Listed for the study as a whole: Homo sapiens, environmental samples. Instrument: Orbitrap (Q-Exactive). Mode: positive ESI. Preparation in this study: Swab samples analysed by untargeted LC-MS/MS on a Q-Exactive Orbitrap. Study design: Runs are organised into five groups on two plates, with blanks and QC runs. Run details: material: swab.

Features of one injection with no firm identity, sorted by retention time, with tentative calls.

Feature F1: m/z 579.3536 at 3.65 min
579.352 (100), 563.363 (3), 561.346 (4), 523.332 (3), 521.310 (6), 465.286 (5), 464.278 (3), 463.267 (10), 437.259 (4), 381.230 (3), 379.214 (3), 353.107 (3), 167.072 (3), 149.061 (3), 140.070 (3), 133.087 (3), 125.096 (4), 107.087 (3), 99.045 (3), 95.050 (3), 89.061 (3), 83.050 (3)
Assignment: Ion formula probably C32H51O9+. This scan alone may not settle the call.

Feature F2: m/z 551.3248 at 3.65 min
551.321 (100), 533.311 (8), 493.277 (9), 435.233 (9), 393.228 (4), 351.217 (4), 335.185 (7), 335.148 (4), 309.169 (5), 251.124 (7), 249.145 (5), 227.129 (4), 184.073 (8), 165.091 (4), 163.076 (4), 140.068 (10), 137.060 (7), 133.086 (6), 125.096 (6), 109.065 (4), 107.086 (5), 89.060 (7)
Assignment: By mass alone: 133.086 C6H13O3+, 109.065 C7H9O+, 89.060 C4H9O2+.

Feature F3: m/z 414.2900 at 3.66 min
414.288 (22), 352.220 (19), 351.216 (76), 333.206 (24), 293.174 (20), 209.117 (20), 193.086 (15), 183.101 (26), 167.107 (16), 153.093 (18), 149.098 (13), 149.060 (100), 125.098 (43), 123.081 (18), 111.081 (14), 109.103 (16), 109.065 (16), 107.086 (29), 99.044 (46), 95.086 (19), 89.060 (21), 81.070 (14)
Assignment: By mass alone: 111.081 C7H11O+, 109.065 C7H9O+, 107.086 C8H11+, 99.044 C5H7O2+, 95.086 C7H11+, 89.060 C4H9O2+, 81.070 C6H9+.

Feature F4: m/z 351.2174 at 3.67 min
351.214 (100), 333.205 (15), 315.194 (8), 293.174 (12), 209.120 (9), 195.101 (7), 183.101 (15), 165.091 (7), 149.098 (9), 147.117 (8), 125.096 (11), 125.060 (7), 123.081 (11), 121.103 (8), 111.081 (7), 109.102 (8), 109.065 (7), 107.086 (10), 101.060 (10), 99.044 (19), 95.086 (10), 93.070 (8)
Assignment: Formula candidates: C20H31O5+, score 0.83. If C20H31O5+: fragments: 333.205 C20H29O4+, 315.194 C20H27O3+, 293.174 C17H25O4+, 195.101 C11H15O3+, 183.101 C10H15O3+, 165.091 C10H13O2+, 147.117 C11H15+, 125.060 C7H9O2+, 111.081 C7H11O+, 109.102 C8H13+, 109.065 C7H9O+, 107.086 C8H11+, 101.060 C5H9O2+, 99.044 C5H7O2+, 95.086 C7H11+, 93.070 C7H9+. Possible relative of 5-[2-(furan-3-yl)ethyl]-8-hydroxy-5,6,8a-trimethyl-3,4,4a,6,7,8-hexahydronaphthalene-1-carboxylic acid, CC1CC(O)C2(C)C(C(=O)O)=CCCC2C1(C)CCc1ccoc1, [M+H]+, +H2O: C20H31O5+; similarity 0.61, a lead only.

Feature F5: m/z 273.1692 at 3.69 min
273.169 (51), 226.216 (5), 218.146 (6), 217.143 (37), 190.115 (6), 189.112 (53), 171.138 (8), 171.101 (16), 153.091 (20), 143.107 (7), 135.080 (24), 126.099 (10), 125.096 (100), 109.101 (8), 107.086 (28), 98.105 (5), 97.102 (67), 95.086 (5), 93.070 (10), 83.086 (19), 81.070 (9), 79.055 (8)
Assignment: C14H25O5+; most likely C14H24O5 as [M+H]+. No structure assigned.
Assigned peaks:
- 79.055: C6H7+
- 81.070: C6H9+
- 83.086: C6H11+
- 93.070: C7H9+
- 95.086: C7H11+
- 97.102: C7H13+
- 107.086: C8H11+
- 109.101: C8H13+
- 135.080: C9H11O+
- 143.107: C8H15O2+
- 153.091: C9H13O2+
- 171.101: C9H15O3+
- 171.138: C10H19O2+
- 189.112: C9H17O4+
- 217.143: C11H21O4+
- 273.169: C14H25O5+ (precursor)

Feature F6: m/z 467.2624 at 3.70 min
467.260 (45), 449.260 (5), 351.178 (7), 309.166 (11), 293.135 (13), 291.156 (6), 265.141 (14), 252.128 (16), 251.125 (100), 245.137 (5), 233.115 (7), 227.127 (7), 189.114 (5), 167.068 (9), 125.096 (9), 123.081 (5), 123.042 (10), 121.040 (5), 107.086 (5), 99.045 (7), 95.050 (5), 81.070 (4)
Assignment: Ion formula probably C25H39O8+. This scan alone may not settle the call. Much of the strong signal is not assigned to this ion.

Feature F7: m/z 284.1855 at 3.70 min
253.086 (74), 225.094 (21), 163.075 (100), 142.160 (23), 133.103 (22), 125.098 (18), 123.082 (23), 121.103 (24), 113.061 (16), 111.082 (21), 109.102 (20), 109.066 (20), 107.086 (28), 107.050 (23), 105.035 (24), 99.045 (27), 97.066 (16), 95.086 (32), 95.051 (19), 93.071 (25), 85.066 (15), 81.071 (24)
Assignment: Ion formula C15H26NO4+; adduct and structure open. This scan alone may not settle the call.

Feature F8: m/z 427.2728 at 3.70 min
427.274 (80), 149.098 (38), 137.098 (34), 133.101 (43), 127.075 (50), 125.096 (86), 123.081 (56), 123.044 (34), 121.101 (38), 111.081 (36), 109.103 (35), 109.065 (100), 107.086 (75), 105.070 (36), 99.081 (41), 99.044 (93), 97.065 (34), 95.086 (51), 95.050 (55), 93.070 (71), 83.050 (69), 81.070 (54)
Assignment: By mass alone: 133.101 C10H13+, 127.075 C7H11O2+, 123.044 C7H7O2+, 111.081 C7H11O+, 109.065 C7H9O+, 107.086 C8H11+, 105.070 C8H9+, 99.081 C6H11O+, 99.044 C5H7O2+, 97.065 C6H9O+, 95.086 C7H11+, 95.050 C6H7O+, 93.070 C7H9+, 83.050 C5H7O+, 81.070 C6H9+.

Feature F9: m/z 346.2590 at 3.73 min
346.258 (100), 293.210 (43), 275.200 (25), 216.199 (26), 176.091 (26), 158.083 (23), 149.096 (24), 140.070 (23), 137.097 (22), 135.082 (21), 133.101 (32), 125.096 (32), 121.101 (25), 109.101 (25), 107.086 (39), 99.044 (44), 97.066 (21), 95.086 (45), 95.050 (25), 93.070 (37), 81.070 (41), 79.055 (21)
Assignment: Ion formula probably C18H36NO5+.

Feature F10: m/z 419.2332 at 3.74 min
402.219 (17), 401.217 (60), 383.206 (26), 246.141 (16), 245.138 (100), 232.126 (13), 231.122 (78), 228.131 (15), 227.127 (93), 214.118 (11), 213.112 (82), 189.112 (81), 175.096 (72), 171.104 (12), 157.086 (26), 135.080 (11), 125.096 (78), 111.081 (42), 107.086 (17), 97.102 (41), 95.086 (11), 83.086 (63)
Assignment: By mass alone: 157.086 C8H13O3+, 135.080 C9H11O+, 111.081 C7H11O+, 107.086 C8H11+, 97.102 C7H13+, 95.086 C7H11+, 83.086 C6H11+.

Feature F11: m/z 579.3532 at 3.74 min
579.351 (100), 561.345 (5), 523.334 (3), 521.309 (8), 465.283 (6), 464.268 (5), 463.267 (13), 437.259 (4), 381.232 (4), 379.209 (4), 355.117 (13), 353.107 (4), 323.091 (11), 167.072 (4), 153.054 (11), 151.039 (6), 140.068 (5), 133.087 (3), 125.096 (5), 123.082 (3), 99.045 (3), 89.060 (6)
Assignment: Ion formula probably C32H51O9+. This scan alone may not settle the call.

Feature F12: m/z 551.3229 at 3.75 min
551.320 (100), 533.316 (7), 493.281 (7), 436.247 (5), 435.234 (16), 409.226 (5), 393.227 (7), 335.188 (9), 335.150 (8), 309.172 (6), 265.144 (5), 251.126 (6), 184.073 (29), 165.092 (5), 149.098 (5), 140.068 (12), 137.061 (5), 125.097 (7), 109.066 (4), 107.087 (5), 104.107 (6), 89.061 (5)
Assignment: By mass alone: 104.107 C5H14NO+.

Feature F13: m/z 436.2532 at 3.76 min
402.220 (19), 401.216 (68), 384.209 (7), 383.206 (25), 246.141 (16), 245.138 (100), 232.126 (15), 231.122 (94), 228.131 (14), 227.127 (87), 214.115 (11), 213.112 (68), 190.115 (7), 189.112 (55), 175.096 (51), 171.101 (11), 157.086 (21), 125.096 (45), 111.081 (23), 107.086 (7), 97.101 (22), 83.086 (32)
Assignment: Ion formula probably C20H38NO9+.
Assigned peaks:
- 83.086: C6H11+
- 97.101: C7H13+
- 107.086: C8H11+
- 111.081: C7H11O+
- 157.086: C8H13O3+
- 171.101: C9H15O3+
- 175.096: C8H15O4+
- 189.112: C9H17O4+
- 213.112: C11H17O4+
- 227.127: C12H19O4+
- 231.122: C11H19O5+
- 245.138: C12H21O5+
- 383.206: C20H31O7+
- 401.216: C20H33O8+

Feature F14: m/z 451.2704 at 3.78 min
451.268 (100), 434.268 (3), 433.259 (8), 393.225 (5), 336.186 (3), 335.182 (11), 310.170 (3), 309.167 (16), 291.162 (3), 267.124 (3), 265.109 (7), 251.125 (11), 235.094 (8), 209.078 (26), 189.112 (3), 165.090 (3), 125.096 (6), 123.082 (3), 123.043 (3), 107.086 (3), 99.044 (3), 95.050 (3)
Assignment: By mass alone: 107.086 C8H11+, 99.044 C5H7O2+.

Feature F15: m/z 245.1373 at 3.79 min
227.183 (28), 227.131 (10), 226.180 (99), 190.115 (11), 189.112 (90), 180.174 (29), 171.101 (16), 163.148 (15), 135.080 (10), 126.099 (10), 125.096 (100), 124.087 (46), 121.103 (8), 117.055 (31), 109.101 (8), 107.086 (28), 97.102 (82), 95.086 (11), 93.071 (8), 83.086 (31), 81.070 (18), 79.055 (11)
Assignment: By mass alone: 171.101 C9H15O3+, 124.087 C6H10N3+, 117.055 C5H9O3+, 109.101 C8H13+, 107.086 C8H11+, 97.102 C7H13+, 95.086 C7H11+, 83.086 C6H11+, 81.070 C6H9+, 79.055 C6H7+.

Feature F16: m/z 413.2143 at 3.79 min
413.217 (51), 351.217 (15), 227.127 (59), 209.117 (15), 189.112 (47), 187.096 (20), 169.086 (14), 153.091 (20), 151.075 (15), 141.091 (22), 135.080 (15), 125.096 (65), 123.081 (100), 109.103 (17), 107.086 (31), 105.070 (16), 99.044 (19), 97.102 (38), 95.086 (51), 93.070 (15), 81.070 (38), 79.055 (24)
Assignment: Ion formula probably C19H34NaO8+. This ion alone may not settle the call.
Assigned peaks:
- 79.055: C6H7+
- 81.070: C6H9+
- 93.070: C7H9+
- 95.086: C7H11+
- 97.102: C7H13+
- 99.044: C5H7O2+
- 105.070: C8H9+
- 107.086: C8H11+
- 135.080: C9H11O+
- 141.091: C8H13O2+
- 151.075: C9H11O2+
- 153.091: C9H13O2+
- 169.086: C9H13O3+
- 187.096: C9H15O4+
- 189.112: C9H17O4+
- 209.117: C12H17O3+
- 227.127: C12H19O4+
- 413.217: C19H34NaO8+ (precursor)

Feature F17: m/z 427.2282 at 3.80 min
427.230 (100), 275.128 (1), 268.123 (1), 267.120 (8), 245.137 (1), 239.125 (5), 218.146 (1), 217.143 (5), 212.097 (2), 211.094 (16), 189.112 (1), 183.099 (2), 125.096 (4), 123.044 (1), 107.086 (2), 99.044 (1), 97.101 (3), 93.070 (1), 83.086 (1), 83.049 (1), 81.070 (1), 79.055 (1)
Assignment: Ion formula probably C20H36NaO8+.
Assigned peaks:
- 79.055: C6H7+
- 81.070: C6H9+
- 83.049: C5H7O+
- 83.086: C6H11+
- 93.070: C7H9+
- 97.101: C7H13+
- 99.044: C5H7O2+
- 107.086: C8H11+
- 123.044: C7H7O2+
- 183.099: C8H16NaO3+
- 189.112: C9H17O4+
- 211.094: C9H16NaO4+
- 217.143: C11H21O4+
- 239.125: C11H20NaO4+
- 267.120: C12H20NaO5+
- 427.230: C20H36NaO8+ (precursor)

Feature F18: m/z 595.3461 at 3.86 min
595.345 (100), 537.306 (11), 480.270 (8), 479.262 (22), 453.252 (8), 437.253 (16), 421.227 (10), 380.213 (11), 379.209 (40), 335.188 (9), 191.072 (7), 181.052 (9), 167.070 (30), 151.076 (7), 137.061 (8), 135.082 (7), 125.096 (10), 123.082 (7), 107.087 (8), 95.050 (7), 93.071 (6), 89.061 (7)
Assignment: Unknown.

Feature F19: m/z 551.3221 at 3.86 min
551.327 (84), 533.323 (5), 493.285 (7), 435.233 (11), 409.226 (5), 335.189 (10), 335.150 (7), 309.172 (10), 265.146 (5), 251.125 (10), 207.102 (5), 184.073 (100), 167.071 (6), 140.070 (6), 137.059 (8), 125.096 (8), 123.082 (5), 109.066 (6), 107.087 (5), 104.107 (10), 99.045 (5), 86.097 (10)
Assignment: By mass alone: 104.107 C5H14NO+, 86.097 C5H12N+.

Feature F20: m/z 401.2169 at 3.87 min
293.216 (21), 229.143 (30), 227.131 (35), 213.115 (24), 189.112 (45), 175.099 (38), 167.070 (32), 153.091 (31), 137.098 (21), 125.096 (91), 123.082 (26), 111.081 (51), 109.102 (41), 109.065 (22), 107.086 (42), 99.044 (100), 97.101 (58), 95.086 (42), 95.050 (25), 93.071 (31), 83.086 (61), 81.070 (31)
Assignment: Tentatively (AA-BD)2 cylic, O=C1CCCCC(=O)OCCCCOC(=O)CCCCC(=O)OCCCCO1 or a related isomer (C20H32O8, [M+H]+). This scan alone may not settle the call.
Possible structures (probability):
- (AA-BD)2 cylic, O=C1CCCCC(=O)OCCCCOC(=O)CCCCC(=O)OCCCCO1 as [M+H]+, p=40%
- (AA-BD)2 linear, O=C(O)CCCCC(=O)OCCCCOC(=O)CCCCC(=O)OCCCCO as [M+H-H2O]+, p=3%
- other, p=57%
Assigned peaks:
- 81.070: C6H9+
- 83.086: C6H11+
- 95.050: C6H7O+
- 95.086: C7H11+
- 97.101: C7H13+
- 99.044: C5H7O2+
- 107.086: C8H11+
- 109.065: C7H9O+
- 109.102: C8H13+
- 111.081: C7H11O+
- 153.091: C9H13O2+
- 167.070: C9H11O3+
- 189.112: C9H17O4+
- 229.143: C12H21O4+

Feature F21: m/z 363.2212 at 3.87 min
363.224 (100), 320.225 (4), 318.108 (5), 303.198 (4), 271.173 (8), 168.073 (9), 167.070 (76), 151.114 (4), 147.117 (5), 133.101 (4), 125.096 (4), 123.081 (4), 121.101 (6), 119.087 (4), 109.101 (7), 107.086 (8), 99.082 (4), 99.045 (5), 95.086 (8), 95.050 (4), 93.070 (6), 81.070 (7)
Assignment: By mass alone: 147.117 C11H15+, 133.101 C10H13+, 109.101 C8H13+, 107.086 C8H11+, 95.086 C7H11+, 93.070 C7H9+, 81.070 C6H9+.

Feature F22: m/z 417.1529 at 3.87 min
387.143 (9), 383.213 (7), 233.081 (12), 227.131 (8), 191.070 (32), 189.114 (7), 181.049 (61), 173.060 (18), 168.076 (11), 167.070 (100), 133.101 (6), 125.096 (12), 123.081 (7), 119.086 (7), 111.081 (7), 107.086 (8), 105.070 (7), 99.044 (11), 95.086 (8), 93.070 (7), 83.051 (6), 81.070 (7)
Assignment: Ion formula probably C22H25O8+. This scan alone may not settle the call.
Assigned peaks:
- 81.070: C6H9+
- 93.070: C7H9+
- 95.086: C7H11+
- 99.044: C5H7O2+
- 105.070: C8H9+
- 107.086: C8H11+
- 111.081: C7H11O+
- 119.086: C9H11+
- 133.101: C10H13+
- 167.070: C9H11O3+
- 173.060: C11H9O2+
- 181.049: C9H9O4+
- 191.070: C11H11O3+
- 233.081: C13H13O4+
- 387.143: C21H23O7+
